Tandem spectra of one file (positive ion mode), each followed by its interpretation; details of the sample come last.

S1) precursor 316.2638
58.939  4; 85.941  5; 126.061  5; 149.060  6; 218.191  44 (C15H24N+); 232.928  10; 250.940  12; 316.263  100 (C21H34NO+ precursor)
ID: Best ion formula, uncertain: C21H34NO+. Retention time: 304 s.

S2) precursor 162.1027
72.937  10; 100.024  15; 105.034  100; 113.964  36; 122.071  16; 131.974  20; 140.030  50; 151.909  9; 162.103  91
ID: Best ion formula, uncertain: C9H12N3+. The call may need more than this one scan. Retention time: 437 s.

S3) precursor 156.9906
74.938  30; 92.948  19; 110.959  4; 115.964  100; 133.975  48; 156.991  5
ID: Reads as inorganic or metal-containing ion. Retention time: 448 s.

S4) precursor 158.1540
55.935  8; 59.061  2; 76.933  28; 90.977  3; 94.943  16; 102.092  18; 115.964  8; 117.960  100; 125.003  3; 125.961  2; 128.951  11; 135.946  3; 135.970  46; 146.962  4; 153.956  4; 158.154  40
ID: C9H20NO+; most likely C9H19NO as [M+H]+. No structure assigned. Much of the strong signal is not assigned to this ion. Retention time: 456 s.

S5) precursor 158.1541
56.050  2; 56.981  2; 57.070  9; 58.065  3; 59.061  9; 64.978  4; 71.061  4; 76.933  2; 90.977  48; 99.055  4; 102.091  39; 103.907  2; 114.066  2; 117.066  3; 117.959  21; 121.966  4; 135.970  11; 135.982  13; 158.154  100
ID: C9H20NO+; most likely C9H19NO as [M+H]+. No structure assigned. Retention time: 546 s.

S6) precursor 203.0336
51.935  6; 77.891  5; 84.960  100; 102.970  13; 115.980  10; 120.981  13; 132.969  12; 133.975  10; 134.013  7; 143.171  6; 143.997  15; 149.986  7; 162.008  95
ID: Reads as calcium adduct ion (CaC5H11N2O4+). Retention time: 323 s.

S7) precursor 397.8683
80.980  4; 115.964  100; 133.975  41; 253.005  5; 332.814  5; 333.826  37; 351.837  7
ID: Reads as inorganic or metal-containing ion. Retention time: 494 s.

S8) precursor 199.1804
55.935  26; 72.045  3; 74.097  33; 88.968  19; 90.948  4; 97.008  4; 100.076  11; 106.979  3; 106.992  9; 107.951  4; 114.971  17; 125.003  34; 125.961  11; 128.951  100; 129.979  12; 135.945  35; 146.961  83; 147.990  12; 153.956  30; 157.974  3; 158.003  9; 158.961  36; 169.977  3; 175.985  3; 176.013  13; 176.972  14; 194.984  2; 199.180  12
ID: Best ion formula, uncertain: C11H23N2O+. The call may need more than this one scan. Much of the strong signal is not assigned to this ion. Retention time: 323 s.

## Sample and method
Sample origin: Rattus norvegicus
Acquired on: maXis
Method: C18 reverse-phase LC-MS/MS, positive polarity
Material: feces
Dataset: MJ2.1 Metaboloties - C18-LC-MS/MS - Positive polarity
